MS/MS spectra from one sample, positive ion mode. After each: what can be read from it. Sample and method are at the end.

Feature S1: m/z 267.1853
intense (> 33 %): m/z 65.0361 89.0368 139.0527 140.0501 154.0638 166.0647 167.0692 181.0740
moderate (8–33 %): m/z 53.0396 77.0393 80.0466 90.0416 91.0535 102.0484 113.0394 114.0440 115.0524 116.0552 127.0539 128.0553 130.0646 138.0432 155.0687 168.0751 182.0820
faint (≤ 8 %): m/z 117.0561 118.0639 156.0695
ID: Probably not a sample metabolite as such: calcium adduct ion, CaC14H29NO+. Estimated probability 0.55. Retention 106 s.

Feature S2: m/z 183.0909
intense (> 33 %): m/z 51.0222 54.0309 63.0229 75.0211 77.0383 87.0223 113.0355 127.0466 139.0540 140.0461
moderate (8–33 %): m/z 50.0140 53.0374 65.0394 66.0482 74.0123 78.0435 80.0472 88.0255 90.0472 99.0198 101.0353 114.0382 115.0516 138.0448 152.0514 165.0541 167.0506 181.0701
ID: The ion is C12H11N2+. A better scan would help confirm this. Much of the strong signal is not assigned to this ion. Retention 106 s.

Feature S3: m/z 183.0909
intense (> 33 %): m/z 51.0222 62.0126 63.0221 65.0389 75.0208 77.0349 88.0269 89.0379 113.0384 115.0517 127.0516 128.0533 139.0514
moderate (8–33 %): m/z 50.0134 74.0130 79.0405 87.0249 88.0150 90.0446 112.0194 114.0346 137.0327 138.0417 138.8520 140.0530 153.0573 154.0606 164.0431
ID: The ion is C12H11N2+. A better scan would help confirm this. Much of the strong signal is not assigned to this ion. Retention 107 s.

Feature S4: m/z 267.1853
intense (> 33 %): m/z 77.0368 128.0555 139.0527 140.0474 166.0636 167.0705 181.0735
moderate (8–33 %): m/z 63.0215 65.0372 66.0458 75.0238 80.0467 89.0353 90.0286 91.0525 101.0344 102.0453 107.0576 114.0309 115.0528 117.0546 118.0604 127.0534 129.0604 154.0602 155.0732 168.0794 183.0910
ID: Probably not a sample metabolite as such: calcium adduct ion, CaC14H29NO+. Estimated probability 0.55. Retention 108 s.

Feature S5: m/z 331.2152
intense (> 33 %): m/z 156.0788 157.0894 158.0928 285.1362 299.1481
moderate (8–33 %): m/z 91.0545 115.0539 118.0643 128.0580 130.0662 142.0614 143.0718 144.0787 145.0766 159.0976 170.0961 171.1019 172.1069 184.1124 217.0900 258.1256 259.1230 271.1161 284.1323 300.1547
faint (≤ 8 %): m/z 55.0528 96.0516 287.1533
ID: Ion formula probably C23H27N2+. Much of the strong signal is not assigned to this ion. Retention 108 s.

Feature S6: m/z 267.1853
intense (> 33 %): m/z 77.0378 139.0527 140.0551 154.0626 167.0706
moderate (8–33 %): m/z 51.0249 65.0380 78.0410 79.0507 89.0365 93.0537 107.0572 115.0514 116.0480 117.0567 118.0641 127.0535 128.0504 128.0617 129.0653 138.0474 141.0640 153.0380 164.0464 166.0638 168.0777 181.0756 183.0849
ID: The ion is C18H23N2+. A better scan would help confirm this. Much of the strong signal is not assigned to this ion. Retention 109 s.

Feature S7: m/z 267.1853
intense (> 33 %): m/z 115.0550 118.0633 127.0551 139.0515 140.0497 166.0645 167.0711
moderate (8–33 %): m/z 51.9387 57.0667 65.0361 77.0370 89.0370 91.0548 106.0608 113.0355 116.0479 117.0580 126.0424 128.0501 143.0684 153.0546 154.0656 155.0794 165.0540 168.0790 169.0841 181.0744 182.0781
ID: Probably not a sample metabolite as such: calcium adduct ion, CaC14H29NO+. Estimated probability 0.55. Retention 110 s.

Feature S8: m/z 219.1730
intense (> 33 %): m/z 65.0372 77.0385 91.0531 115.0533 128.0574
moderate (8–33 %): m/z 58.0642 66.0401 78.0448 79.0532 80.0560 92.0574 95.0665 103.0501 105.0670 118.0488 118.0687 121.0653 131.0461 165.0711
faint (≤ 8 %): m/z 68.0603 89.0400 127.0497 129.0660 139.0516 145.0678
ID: The ion is C15H23O+. A better scan would help confirm this. Estimated probability 0.92. Retention 110 s.
Annotated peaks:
  m/z 65.0372 C5H5+
  m/z 77.0385 C6H5+
  m/z 79.0532 C6H7+
  m/z 91.0531 C7H7+
  m/z 115.0533 C9H7+
  m/z 121.0653 C8H9O+ (loss of C7H14)

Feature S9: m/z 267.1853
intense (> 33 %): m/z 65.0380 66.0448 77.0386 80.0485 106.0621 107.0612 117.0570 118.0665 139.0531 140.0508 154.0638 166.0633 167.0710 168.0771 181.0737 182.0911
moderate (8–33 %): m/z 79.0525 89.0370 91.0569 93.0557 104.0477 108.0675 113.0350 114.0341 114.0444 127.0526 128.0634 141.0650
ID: The ion is C18H23N2+. A better scan would help confirm this. Estimated probability 0.97. Retention 110 s.
Annotated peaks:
  m/z 65.0380 C5H5+
  m/z 77.0386 C6H5+
  m/z 79.0525 C6H7+
  m/z 80.0485 C5H6N+
  m/z 89.0370 C7H5+
  m/z 104.0477 C7H6N+
  m/z 107.0612 C6H7N2+
  m/z 127.0526 C10H7+
  m/z 139.0531 C11H7+
  m/z 154.0638 C11H8N+
  m/z 166.0633 C12H8N+
  m/z 181.0737 C12H9N2+ (loss of C6H14)

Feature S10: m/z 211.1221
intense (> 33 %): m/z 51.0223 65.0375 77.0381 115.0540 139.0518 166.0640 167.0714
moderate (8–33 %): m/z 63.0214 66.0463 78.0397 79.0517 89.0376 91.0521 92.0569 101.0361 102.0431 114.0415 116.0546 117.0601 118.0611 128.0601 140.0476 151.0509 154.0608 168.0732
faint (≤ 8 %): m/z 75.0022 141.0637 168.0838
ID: Ion C14H15N2+, likely [M+H]+ of C14H14N2; structure open. Estimated probability 0.88. Retention 111 s.
Possible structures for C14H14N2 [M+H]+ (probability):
  7% N,N-diphenylaziridin-1-amine, c1ccc(N(c2ccccc2)N2CC2)cc1
  5% 2-ethenyl-1,1-diphenylhydrazine, C=CNN(c1ccccc1)c1ccccc1
  88% not listed
Annotated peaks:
  m/z 51.0223 C4H3+
  m/z 63.0214 C5H3+
  m/z 65.0375 C5H5+
  m/z 77.0381 C6H5+
  m/z 89.0376 C7H5+
  m/z 115.0540 C9H7+ (loss of C5H8N2)
  m/z 140.0476 C10H6N+ (loss of C4H9N)
  m/z 166.0640 C12H8N+ (loss of C2H7N)

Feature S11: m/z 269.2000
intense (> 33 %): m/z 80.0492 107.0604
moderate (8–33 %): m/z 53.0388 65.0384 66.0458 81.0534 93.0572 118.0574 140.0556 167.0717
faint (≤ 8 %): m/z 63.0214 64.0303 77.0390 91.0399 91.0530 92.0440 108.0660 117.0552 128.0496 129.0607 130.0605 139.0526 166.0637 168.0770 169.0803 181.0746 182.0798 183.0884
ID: [M+H]+ of C18H24N2, probably 6PPD, CC(C)CC(C)Nc1ccc(Nc2ccccc2)cc1. Class: Organonitrogen compounds. Estimated probability 0.88. Retention 112 s.
Possible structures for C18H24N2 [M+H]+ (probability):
  88% 6PPD, CC(C)CC(C)Nc1ccc(Nc2ccccc2)cc1
  4% 4-N-hexan-2-yl-1-N-phenylbenzene-1,4-diamine, CCCCC(C)Nc1ccc(Nc2ccccc2)cc1
  8% not listed
Annotated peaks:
  m/z 53.0388 C4H5+
  m/z 63.0214 C5H3+
  m/z 65.0384 C5H5+
  m/z 77.0390 C6H5+ phenyl
  m/z 80.0492 C5H6N+
  m/z 91.0530 C7H7+
  m/z 107.0604 C6H7N2+
  m/z 128.0496 C9H6N+
  m/z 139.0526 C11H7+

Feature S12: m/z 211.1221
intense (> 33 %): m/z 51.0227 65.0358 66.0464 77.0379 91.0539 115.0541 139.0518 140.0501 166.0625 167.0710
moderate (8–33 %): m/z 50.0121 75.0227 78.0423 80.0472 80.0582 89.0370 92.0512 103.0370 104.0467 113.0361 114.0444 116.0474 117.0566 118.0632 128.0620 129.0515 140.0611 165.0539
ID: Ion C14H15N2+, likely [M+H]+ of C14H14N2; structure open. Estimated probability 0.88. Retention 112 s.
Possible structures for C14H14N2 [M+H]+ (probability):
  7% N,N-diphenylaziridin-1-amine, c1ccc(N(c2ccccc2)N2CC2)cc1
  5% 2-ethenyl-1,1-diphenylhydrazine, C=CNN(c1ccccc1)c1ccccc1
  88% not listed
Annotated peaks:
  m/z 51.0227 C4H3+
  m/z 77.0379 C6H5+
  m/z 89.0370 C7H5+
  m/z 91.0539 C7H7+
  m/z 115.0541 C9H7+ (loss of C5H8N2)
  m/z 118.0632 C8H8N+ (loss of C6H7N)
  m/z 140.0501 C10H6N+ (loss of C4H9N)

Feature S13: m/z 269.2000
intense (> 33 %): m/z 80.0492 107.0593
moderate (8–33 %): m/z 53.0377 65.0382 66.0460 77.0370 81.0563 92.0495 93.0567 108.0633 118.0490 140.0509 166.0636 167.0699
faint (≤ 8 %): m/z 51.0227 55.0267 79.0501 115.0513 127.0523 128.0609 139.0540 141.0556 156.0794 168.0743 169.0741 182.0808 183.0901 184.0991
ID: [M+H]+ of C18H24N2, probably 6PPD, CC(C)CC(C)Nc1ccc(Nc2ccccc2)cc1. Class: Organonitrogen compounds. Estimated probability 0.88. Retention 112 s.
Possible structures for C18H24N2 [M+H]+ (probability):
  88% 6PPD, CC(C)CC(C)Nc1ccc(Nc2ccccc2)cc1
  4% 4-N-hexan-2-yl-1-N-phenylbenzene-1,4-diamine, CCCCC(C)Nc1ccc(Nc2ccccc2)cc1
  8% not listed
Annotated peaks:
  m/z 53.0377 C4H5+
  m/z 65.0382 C5H5+
  m/z 77.0370 C6H5+ phenyl
  m/z 80.0492 C5H6N+
  m/z 92.0495 C6H6N+
  m/z 107.0593 C6H7N2+
  m/z 139.0540 C11H7+
  m/z 156.0794 C11H10N+
  m/z 183.0901 C12H11N2+ (loss of C6H14)

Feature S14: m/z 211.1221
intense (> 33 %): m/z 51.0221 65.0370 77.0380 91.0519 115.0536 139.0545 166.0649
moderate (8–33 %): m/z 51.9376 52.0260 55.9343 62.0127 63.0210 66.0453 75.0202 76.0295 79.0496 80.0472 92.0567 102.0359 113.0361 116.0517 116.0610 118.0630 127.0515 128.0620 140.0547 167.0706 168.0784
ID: Ion C14H15N2+, likely [M+H]+ of C14H14N2; structure open. A better scan would help confirm this. Estimated probability 0.79. Retention 113 s.
Annotated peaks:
  m/z 51.0221 C4H3+
  m/z 65.0370 C5H5+
  m/z 77.0380 C6H5+
  m/z 115.0536 C9H7+ (loss of C5H8N2)
  m/z 139.0545 C11H7+ (loss of C3H8N2)
  m/z 166.0649 C12H8N+ (loss of C2H7N)

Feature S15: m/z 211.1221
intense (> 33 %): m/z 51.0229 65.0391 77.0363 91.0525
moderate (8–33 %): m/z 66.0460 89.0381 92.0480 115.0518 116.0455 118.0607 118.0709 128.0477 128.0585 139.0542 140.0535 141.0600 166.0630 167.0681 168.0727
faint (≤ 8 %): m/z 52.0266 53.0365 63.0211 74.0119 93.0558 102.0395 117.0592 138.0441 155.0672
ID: Ion C14H15N2+, likely [M+H]+ of C14H14N2; structure open. Estimated probability 0.87. Retention 113 s.
Possible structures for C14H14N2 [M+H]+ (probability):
  7% N,N-diphenylaziridin-1-amine, c1ccc(N(c2ccccc2)N2CC2)cc1
  5% 2-ethenyl-1,1-diphenylhydrazine, C=CNN(c1ccccc1)c1ccccc1
  88% not listed
Annotated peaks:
  m/z 51.0229 C4H3+
  m/z 65.0391 C5H5+
  m/z 89.0381 C7H5+
  m/z 91.0525 C7H7+
  m/z 92.0480 C6H6N+
  m/z 128.0477 C9H6N+ (loss of C5H9N)
  m/z 139.0542 C11H7+ (loss of C3H8N2)
  m/z 166.0630 C12H8N+ (loss of C2H7N)

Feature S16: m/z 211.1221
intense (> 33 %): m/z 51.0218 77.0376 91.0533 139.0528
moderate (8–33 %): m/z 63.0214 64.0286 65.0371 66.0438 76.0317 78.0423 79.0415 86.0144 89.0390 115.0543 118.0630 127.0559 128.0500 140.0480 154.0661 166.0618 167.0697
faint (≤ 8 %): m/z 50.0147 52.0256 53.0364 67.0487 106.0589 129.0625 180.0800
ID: Ion C14H15N2+, likely [M+H]+ of C14H14N2; structure open. Estimated probability 0.87. Retention 114 s.
Possible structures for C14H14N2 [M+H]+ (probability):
  7% N,N-diphenylaziridin-1-amine, c1ccc(N(c2ccccc2)N2CC2)cc1
  5% 2-ethenyl-1,1-diphenylhydrazine, C=CNN(c1ccccc1)c1ccccc1
  88% not listed
Annotated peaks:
  m/z 51.0218 C4H3+
  m/z 63.0214 C5H3+
  m/z 65.0371 C5H5+
  m/z 77.0376 C6H5+
  m/z 89.0390 C7H5+
  m/z 91.0533 C7H7+
  m/z 115.0543 C9H7+ (loss of C5H8N2)
  m/z 128.0500 C9H6N+ (loss of C5H9N)
  m/z 139.0528 C11H7+ (loss of C3H8N2)
  m/z 140.0480 C10H6N+ (loss of C4H9N)
  m/z 154.0661 C11H8N+ (loss of C3H7N)
  m/z 180.0800 C13H10N+ (loss of CH5N)

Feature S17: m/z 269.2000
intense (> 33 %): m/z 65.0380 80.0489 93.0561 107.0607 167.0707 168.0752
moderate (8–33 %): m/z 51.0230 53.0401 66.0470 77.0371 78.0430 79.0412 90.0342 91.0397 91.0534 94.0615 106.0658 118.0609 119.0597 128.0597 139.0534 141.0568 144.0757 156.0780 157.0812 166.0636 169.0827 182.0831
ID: [M+H]+ of C18H24N2, probably 6PPD, CC(C)CC(C)Nc1ccc(Nc2ccccc2)cc1. Estimated probability 0.84. Retention 114 s.
Possible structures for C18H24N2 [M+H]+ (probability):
  84% 6PPD, CC(C)CC(C)Nc1ccc(Nc2ccccc2)cc1
  4% 4-N-hexan-2-yl-1-N-phenylbenzene-1,4-diamine, CCCCC(C)Nc1ccc(Nc2ccccc2)cc1
  12% not listed
Annotated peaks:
  m/z 51.0230 C4H3+
  m/z 65.0380 C5H5+
  m/z 77.0371 C6H5+ phenyl
  m/z 80.0489 C5H6N+
  m/z 90.0342 C6H4N+
  m/z 91.0534 C7H7+
  m/z 106.0658 C7H8N+
  m/z 107.0607 C6H7N2+
  m/z 119.0597 C7H7N2+
  m/z 139.0534 C11H7+

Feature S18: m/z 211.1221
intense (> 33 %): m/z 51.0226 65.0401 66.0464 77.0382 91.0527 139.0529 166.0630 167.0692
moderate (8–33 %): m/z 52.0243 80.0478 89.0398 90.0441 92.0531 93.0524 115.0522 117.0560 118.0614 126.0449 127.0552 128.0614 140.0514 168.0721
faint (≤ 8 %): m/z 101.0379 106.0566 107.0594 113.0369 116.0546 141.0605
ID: Ion C14H15N2+, likely [M+H]+ of C14H14N2; structure open. Estimated probability 0.89. Retention 115 s.
Possible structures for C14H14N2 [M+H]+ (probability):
  7% N,N-diphenylaziridin-1-amine, c1ccc(N(c2ccccc2)N2CC2)cc1
  5% 2-ethenyl-1,1-diphenylhydrazine, C=CNN(c1ccccc1)c1ccccc1
  88% not listed
Annotated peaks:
  m/z 51.0226 C4H3+
  m/z 77.0382 C6H5+
  m/z 80.0478 C5H6N+
  m/z 89.0398 C7H5+
  m/z 91.0527 C7H7+
  m/z 101.0379 C8H5+
  m/z 107.0594 C6H7N2+
  m/z 113.0369 C9H5+ (loss of C5H10N2)
  m/z 127.0552 C10H7+ (loss of C4H8N2)
  m/z 139.0529 C11H7+ (loss of C3H8N2)
  m/z 166.0630 C12H8N+ (loss of C2H7N)

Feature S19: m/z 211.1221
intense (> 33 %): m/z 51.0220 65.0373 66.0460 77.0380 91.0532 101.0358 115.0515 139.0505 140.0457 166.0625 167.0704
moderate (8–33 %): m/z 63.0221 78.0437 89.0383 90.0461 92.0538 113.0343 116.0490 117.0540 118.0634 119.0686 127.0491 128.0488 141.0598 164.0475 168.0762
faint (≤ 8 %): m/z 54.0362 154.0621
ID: The ion is C14H15N2+. A better scan would help confirm this. Much of the strong signal is not assigned to this ion. Retention 115 s.

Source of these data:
Source: Antarctic bacteria
Instrument: Agilent QTOF
Study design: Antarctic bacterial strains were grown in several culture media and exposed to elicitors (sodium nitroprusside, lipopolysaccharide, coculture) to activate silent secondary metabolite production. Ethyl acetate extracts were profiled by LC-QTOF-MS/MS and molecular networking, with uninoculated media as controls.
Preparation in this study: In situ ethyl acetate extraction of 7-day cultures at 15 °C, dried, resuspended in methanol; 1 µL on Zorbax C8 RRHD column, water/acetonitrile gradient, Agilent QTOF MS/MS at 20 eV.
Sample metadata: medium: ISP2
Data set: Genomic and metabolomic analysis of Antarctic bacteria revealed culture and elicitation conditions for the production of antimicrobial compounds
Keywords: Metabolome, Antarctic, Bacteria
